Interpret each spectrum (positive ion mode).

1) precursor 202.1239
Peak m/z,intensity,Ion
174.091,100,C11H12NO+
202.122,83,C13H16NO+ (precursor)
145.088,27,
159.068,25,
175.092,15,
146.094,14,
130.064,14,C9H8N+
176.981,13,
173.084,10,
131.076,9,
120.082,7,C8H10N+
132.046,7,
158.060,7,C10H8NO+
124.959,6,
132.076,6,
158.967,6,
146.062,6,
187.028,6,
Assignment: Ion C13H16NO+, likely [M+H]+ of C13H15NO; structure open. This scan alone may not settle the call. Confidence 0.77. Retention 231 s.
Candidates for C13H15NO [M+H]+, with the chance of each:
  6-ethoxy-2,4-dimethylquinoline, CCOc1ccc2nc(C)cc(C)c2c1: 0.12
  O=Cc1cc2c3c(c1)CCCN3CCC2: 0.03
  not listed: 0.85

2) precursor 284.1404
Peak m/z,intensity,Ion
130.065,100,C9H8N+
284.139,46,C16H18N3O2+ (precursor)
131.069,15,
170.060,13,C11H8NO+
159.090,11,C10H11N2+
103.051,11,C3H7N2O2+
162.038,9,
123.037,8,
167.024,8,
155.025,7,
242.040,7,
135.004,7,
132.060,7,
171.065,7,
198.909,7,
153.123,7,
253.061,7,
238.954,7,
Assignment: Tentatively cyclo(L-Trp-L-Pro), O=C1NC(Cc2c[nH]c3ccccc23)C(=O)N2CCCC12 or a related isomer (C16H17N3O2, [M+H]+). Confidence 0.57. Retention 241 s.
Candidates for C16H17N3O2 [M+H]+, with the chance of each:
  cyclo(L-Trp-L-Pro), O=C1NC(Cc2c[nH]c3ccccc23)C(=O)N2CCCC12: 0.57
  not listed: 0.43

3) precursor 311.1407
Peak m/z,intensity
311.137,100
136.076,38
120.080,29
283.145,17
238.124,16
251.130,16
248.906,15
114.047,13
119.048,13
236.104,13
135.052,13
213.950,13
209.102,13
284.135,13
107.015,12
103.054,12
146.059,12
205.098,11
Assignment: Ion formula probably C18H19N2O3+. Retention 241 s.

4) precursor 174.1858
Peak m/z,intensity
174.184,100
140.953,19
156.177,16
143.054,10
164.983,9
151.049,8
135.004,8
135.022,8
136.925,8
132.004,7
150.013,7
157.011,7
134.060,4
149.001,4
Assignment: Ion formula probably C10H24NO+. This scan alone may not settle the call. Retention 265 s.

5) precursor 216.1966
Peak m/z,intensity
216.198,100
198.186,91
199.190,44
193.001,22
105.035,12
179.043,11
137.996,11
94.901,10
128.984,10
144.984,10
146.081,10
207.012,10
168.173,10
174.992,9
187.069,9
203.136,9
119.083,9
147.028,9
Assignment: Mass differences fit H2O to 198.186. No confident formula. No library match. Retention 276 s.

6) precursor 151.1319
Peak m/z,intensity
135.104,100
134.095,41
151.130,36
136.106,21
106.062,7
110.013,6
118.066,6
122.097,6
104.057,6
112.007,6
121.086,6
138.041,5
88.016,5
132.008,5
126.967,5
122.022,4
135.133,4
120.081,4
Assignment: Ion formula probably C10H16N+. The selected precursor is its M+1 isotope peak. Confidence 0.87. Retention 276 s.

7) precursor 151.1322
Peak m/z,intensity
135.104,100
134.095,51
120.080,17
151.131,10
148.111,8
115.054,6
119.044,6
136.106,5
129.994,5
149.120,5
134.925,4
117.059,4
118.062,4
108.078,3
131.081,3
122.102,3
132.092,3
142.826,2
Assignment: Ion formula probably C10H16N+. The selected precursor is its M+1 isotope peak. Confidence 0.58. Retention 308 s.

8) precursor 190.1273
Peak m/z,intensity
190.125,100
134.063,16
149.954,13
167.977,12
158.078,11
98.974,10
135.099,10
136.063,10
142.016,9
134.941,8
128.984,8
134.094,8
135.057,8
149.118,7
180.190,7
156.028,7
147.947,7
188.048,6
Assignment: Ion formula probably C9H20NOS+. This scan alone may not settle the call. Retention 325 s.

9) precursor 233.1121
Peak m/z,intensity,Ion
151.032,100,C7H7N2S+
233.110,72,C13H17N2S+ (precursor)
109.012,8,
152.033,6,
208.105,6,
124.022,6,C6H6NS+
192.929,5,
112.989,5,
146.960,5,
153.025,5,
205.132,5,
187.999,5,
165.981,5,
173.028,5,
101.950,4,
105.937,4,
116.938,4,
193.996,4,
Assignment: Ion C13H17N2S+, likely [M+H]+ of C13H16N2S; structure open. Confidence 0.88. Retention 332 s.
Candidates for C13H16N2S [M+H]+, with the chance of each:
  N-Cyclohexyl-1,3-benzothiazol-2-amine, c1ccc2sc(NC3CCCCC3)nc2c1: 0.43
  not listed: 0.57

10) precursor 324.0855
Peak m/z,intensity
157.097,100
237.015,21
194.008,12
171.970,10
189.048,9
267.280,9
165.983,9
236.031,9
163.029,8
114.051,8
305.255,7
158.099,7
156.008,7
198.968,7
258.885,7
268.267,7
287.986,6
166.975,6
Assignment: Tentative formulas, best first: C14H18N3O2S2+ (67% of fragment height). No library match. Retention 338 s.

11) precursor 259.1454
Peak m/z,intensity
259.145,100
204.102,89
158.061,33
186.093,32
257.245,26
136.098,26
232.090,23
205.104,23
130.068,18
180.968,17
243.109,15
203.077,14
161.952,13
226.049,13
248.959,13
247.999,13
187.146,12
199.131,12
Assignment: Ion formula probably C15H19N2O2+. Retention 347 s.

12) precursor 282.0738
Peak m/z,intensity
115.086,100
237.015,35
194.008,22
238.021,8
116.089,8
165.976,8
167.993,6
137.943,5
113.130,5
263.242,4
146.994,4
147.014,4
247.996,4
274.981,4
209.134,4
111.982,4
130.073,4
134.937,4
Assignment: Mass differences fit C2H7N to 237.015. By mass alone: 115.086 C5H11N2O+. Tentative formulas, best first: C12H16N3OS2+ (60% of fragment height). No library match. Retention 350 s.

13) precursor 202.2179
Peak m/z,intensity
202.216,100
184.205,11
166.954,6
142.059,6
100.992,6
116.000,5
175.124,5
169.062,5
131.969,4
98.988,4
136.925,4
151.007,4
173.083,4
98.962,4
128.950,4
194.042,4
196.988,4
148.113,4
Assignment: Ion formula probably C12H28NO+. This scan alone may not settle the call. Retention 356 s.

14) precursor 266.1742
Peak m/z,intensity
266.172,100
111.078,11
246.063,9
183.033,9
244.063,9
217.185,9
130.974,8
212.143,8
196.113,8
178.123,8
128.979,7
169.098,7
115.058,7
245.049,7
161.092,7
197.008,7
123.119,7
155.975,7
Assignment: The ion is C13H25NNaO3+. This ion alone may not settle the call. Retention 362 s.

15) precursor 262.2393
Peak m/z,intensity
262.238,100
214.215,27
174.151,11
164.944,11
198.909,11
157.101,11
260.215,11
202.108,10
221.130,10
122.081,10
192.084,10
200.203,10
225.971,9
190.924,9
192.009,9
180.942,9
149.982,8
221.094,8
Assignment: Ion formula probably C14H32NO3+. This scan alone may not settle the call. Retention 365 s.

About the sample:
Organism or sample type: Fusobacterium nucleatum
Mass spectrometer: maXis
Sample metadata: material: biofilm extract
Project: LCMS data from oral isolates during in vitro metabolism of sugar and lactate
